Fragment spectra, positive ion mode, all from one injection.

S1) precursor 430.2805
69.0702|40 C5H9+
81.0701|27 C6H9+
83.0858|36 C6H11+
90.9767|71
93.0700|26 C7H9+
95.0856|71 C7H11+
97.0649|78 C6H9O+
99.0442|88 C5H7O2+
99.0806|38 C6H11O+
101.0599|26 C5H9O2+
107.0858|46 C8H11+
109.1014|100 C8H13+
111.0807|51 C7H11O+
113.0599|65 C6H9O2+
115.0757|27 C6H11O2+
119.0858|62 C9H11+
121.1015|65
123.0807|90
123.1171|67 C9H15+
127.0757|23 C7H11O2+
135.0808|24 C9H11O+
137.0965|29
139.1123|26 C9H15O+
149.1326|29 C11H17+
151.1483|23 C11H19+
153.0914|23 C9H13O2+
158.9642|53
226.9515|43
Result: Best ion formula, uncertain: C22H40NO7+. Confidence 0.80. Eluted at 5.1 min.

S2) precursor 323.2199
69.0703|64 C5H9+
81.0701|23 C6H9+
83.0857|39 C6H11+
95.0857|56 C7H11+
97.0650|25 C6H9O+
97.1013|36 C7H13+
107.0857|36 C8H11+
109.1014|68 C8H13+
111.0807|37 C7H11O+
111.1170|32 C8H15+
113.0599|23 C6H9O2+
121.1015|60
123.0807|48
123.1172|46 C9H15+
135.1172|24 C10H15+
137.0965|48
149.1329|23 C11H17+
151.1120|38 C10H15O+
151.1483|62 C11H19+
177.1279|23 C12H17O+
207.1359|31 C11H20NaO2+
221.1512|37 C12H22NaO2+
249.1830|22 C14H26NaO2+
261.2214|86
279.2320|74
289.2163|100
307.2271|96
323.2186|27 C17H32NaO4+ precursor
Result: C17H32NaO4+; most likely C17H32O4 as [M+Na]+. No structure assigned. This ion alone may not settle the call. Confidence 0.90. Eluted at 5.0 min.

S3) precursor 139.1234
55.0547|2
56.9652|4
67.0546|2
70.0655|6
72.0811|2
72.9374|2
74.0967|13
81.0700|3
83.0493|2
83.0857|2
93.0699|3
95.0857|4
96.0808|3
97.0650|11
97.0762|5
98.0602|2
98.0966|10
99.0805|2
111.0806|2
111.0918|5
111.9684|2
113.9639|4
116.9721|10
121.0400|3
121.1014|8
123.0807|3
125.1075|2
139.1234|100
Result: Best ion formula, uncertain: C8H15N2+. The call may need more than this one scan. Eluted at 5.1 min.

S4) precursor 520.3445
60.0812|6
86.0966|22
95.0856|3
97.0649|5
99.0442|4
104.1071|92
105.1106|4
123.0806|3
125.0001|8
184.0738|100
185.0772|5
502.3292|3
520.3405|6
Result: Low-mass fragments fit 104.1071 C5H14NO+, 86.0966 C5H12N+, 60.0812 C3H10N+. Often a marker: 104.1071 (choline); isomers are possible. Candidate ion formulas, none certain: C33H46NO4+ (84% of fragment height). Eluted at 5.1 min.

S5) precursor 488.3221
57.0340|17 C3H5O+
69.0703|28 C5H9+
81.0701|17 C6H9+
90.9768|14
93.0700|14 C7H9+
95.0856|49 C7H11+
97.0649|82 C6H9O+
99.0442|78 C5H7O2+
99.0806|29 C6H11O+
101.0599|34 C5H9O2+
107.0856|17 C8H11+
109.0649|21 C7H9O+
109.1014|43 C8H13+
111.0443|15 C6H7O2+
111.0807|31 C7H11O+
113.0599|61 C6H9O2+
115.0756|24 C6H11O2+
121.1014|50
123.0807|100
123.1171|34 C9H15+
125.0600|16 C7H9O2+
125.0965|27 C8H13O+
127.0758|16 C7H11O2+
133.1017|13 C10H13+
137.0967|33
139.0756|18 C8H11O2+
139.1122|14 C9H15O+
149.1330|15 C11H17+
Result: C25H46NO8+; most likely C25H42O8 as [M+NH4]+. No structure assigned. Confidence 0.75. Eluted at 5.0 min.

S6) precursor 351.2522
69.0702|21 C5H9+
80.9481|23
81.0701|12 C6H9+
83.0857|14 C6H11+
85.0649|9 C5H9O+
90.9767|20
95.0857|34 C7H11+
97.0649|27 C6H9O+
99.0443|27 C5H7O2+
107.0857|18 C8H11+
109.1013|36 C8H13+
111.0805|10 C7H11O+
113.0598|15 C6H9O2+
119.0858|12 C9H11+
121.1015|26
123.0807|100
123.1171|25 C9H15+
125.0965|11 C8H13O+
133.1014|9 C10H13+
135.1173|15 C10H15+
137.0966|18
149.1328|12 C11H17+
151.1118|13 C10H15O+
158.9642|10
159.1170|9 C12H15+
179.1435|9 C12H19O+
181.1224|14 C11H17O2+
351.2507|12 C21H35O4+ precursor
Result: Best ion formula, uncertain: C21H35O4+. Confidence 0.68. Eluted at 5.1 min.
Possible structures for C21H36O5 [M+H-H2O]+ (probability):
  CCC1OC(=O)C(C)C(O)C(C)C(O)C(C)CC(C)C(=O)C(C)=CC1C, p=0.10
  none of these, p=0.90

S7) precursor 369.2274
67.0547|14 C5H7+
69.0702|17 C5H9+
81.0702|9 C6H9+
85.0652|10 C5H9O+
95.0856|40 C7H11+
97.0649|51 C6H9O+
99.0442|26 C5H7O2+
99.0807|11 C6H11O+
101.0598|15 C5H9O2+
107.0857|14 C8H11+
109.1014|37 C8H13+
111.0808|12 C7H11O+
113.0598|16 C6H9O2+
119.0861|12 C9H11+
121.1014|44
123.0807|100
123.1170|17 C9H15+
125.0962|12 C8H13O+
135.1173|11 C10H15+
137.0965|24
139.1122|22 C9H15O+
141.0914|19 C8H13O2+
149.1331|11 C11H17+
151.1483|23 C11H19+
177.1283|9 C12H17O+
307.2630|13
335.2586|22
353.2692|23
Result: C20H33O6+; most likely C20H32O6 as [M+H]+. No structure assigned. Confidence 0.81. Eluted at 5.2 min.

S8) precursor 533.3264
57.0340|15 C3H5O+
69.0703|24 C5H9+
73.0651|17 C4H9O+
81.0702|22 C6H9+
83.0857|21 C6H11+
93.0701|14 C7H9+
95.0857|32 C7H11+
97.0649|62 C6H9O+
99.0441|71 C5H7O2+
99.0806|19 C6H11O+
101.0599|25 C5H9O2+
107.0857|14 C8H11+
109.0650|27 C7H9O+
109.1013|34 C8H13+
111.0807|24 C7H11O+
113.0599|44 C6H9O2+
115.0756|28 C6H11O2+
121.1015|33
123.0807|72
123.1172|20 C9H15+
125.0966|15 C8H13O+
126.0223|100 C2H8NO3S+
137.0966|20
147.1175|15 C11H15+
319.2427|22
337.2528|50
462.2672|41 C26H40NO4S+
480.2781|22 C26H42NO5S+
Result: [M+NH4]+ of C26H45NO7S; probably Taurocholic acid, CC(CCC(=O)NCCS(=O)(=O)O)C1CCC2C3C(O)CC4CC(O)CCC4(C)C3CC(O)C12C or a near isomer. Confidence 0.77. Eluted at 5.1 min.

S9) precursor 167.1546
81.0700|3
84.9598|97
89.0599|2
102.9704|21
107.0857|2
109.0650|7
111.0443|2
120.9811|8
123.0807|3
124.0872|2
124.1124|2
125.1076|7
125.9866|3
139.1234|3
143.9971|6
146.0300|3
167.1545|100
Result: Best ion formula, uncertain: C10H19N2+. The call may need more than this one scan. Some main peaks are unassigned, so the spectrum may be mixed. Eluted at 5.1 min.

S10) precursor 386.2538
69.0703|37 C5H9+
81.0701|34 C6H9+
83.0858|25 C6H11+
84.0809|100
85.0286|33 C4H5O2+
95.0857|64 C7H11+
97.0649|100 C6H9O+
99.0442|83 C5H7O2+
99.0806|25 C6H11O+
101.0600|31 C5H9O2+
107.0857|34 C8H11+
109.1015|80 C8H13+
111.0807|48 C7H11O+
113.0600|44 C6H9O2+
115.0756|19 C6H11O2+
121.1015|53
123.0807|86
123.1171|61 C9H15+
125.0965|23 C8H13O+
133.1015|21 C10H13+
135.1172|25 C10H15+
137.0965|27
139.1122|21 C9H15O+
149.1327|24 C11H17+
281.2475|21 C18H33O2+
305.2475|21
323.2588|19
333.2431|24
Result: Best ion formula, uncertain: C20H36NO6+. Confidence 0.72. Eluted at 5.0 min.

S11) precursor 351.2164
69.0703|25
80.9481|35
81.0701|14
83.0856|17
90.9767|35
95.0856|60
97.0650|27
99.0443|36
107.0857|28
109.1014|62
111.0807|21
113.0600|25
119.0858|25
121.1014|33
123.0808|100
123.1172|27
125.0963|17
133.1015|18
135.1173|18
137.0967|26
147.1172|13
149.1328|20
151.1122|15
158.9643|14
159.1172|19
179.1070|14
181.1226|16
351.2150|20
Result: Candidate ion formulas, none certain: C20H31O5+ (89% of fragment height). Assuming C20H31O5+: main product ions: 181.1226 C11H17O2+, 179.1070 C11H15O2+, 159.1172 C12H15+, 151.1122 C10H15O+, 149.1328 C11H17+, 147.1172 C11H15+, 135.1173 C10H15+, 133.1015 C10H13+, 125.0963 C8H13O+, 123.1172 C9H15+, 119.0858 C9H11+, 113.0600 C6H9O2+, 111.0807 C7H11O+, 109.1014 C8H13+, 107.0857 C8H11+, 99.0443 C5H7O2+, 97.0650 C6H9O+, 95.0856 C7H11+, 83.0856 C6H11+, 81.0701 C6H9+, 69.0703 C5H9+. Eluted at 5.1 min.

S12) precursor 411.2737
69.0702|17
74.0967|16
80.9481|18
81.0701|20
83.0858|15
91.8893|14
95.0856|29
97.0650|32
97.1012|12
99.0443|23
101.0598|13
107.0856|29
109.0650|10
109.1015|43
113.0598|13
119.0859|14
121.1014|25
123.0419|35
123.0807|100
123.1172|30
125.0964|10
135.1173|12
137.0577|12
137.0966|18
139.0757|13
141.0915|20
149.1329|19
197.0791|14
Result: Low-mass fragments fit 149.1329 C11H17+, 141.0915 C8H13O2+, 135.1173 C10H15+, 125.0964 C8H13O+, 123.1172 C9H15+, 119.0859 C9H11+, 113.0598 C6H9O2+, 109.1015 C8H13+, 109.0650 C7H9O+, 107.0856 C8H11+, 101.0598 C5H9O2+, 99.0443 C5H7O2+, 97.1012 C7H13+, 97.0650 C6H9O+, 95.0856 C7H11+, 83.0858 C6H11+, 81.0701 C6H9+, 74.0967 C4H12N+, 69.0702 C5H9+. Eluted at 5.1 min.

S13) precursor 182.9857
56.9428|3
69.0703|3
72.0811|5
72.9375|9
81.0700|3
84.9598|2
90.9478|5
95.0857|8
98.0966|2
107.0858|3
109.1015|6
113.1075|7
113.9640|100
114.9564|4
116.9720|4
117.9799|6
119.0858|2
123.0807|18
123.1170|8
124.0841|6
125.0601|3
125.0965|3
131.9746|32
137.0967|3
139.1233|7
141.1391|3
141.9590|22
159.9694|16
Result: Probably not a sample metabolite as such: iron adduct ion, FeC5H7N2O2+. Confidence 0.75. Eluted at 5.1 min.

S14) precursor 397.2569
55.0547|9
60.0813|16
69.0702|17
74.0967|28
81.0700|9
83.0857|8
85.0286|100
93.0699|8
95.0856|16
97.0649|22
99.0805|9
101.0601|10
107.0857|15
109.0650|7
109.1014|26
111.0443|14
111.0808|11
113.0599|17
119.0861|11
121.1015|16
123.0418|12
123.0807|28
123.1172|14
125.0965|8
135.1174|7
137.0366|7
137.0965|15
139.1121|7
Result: Low-mass fragments fit 139.1121 C9H15O+, 135.1174 C10H15+, 125.0965 C8H13O+, 123.1172 C9H15+, 119.0861 C9H11+, 113.0599 C6H9O2+, 111.0808 C7H11O+, 111.0443 C6H7O2+, 109.1014 C8H13+, 109.0650 C7H9O+, 107.0857 C8H11+, 101.0601 C5H9O2+, 99.0805 C6H11O+, 97.0649 C6H9O+, 95.0856 C7H11+, 93.0699 C7H9+, 85.0286 C4H5O2+, 83.0857 C6H11+, 81.0700 C6H9+, 74.0967 C4H12N+, 69.0702 C5H9+, 60.0813 C3H10N+, 55.0547 C4H7+. Often a marker: 85.0286 (the acylcarnitine marker); isomers are possible. Eluted at 5.0 min.

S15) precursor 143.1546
55.0548|4 C4H7+
59.0609|4
62.9295|14
70.0130|5
70.0655|3
72.0811|43 C4H10N+
79.0181|14
83.0857|3
84.9599|31
85.0649|11
85.0762|5 C4H9N2+
86.0966|6 C5H12N+
88.0232|7
98.0601|7
98.0966|15 C6H12N+
100.1122|100 C6H14N+
101.0711|6
101.1157|5
102.9705|6
103.9557|22
113.1076|4
114.1154|66
115.1187|6
116.9721|10
120.9810|4
121.9664|94
122.0196|4
143.1547|16 C8H19N2+ precursor
Result: C8H19N2+; most likely C8H18N2 as [M+H]+. No structure assigned. Confidence 0.80. Eluted at 5.2 min.

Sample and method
Species: Mus musculus
Mass spectrometer: Q Exactive
Study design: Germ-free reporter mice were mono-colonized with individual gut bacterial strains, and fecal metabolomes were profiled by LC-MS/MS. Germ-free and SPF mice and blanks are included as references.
Run details: treatment: mono-colonized with Bacteroides massiliensis; material: feces
Title: Mono-Colonized GF Reporter Mice
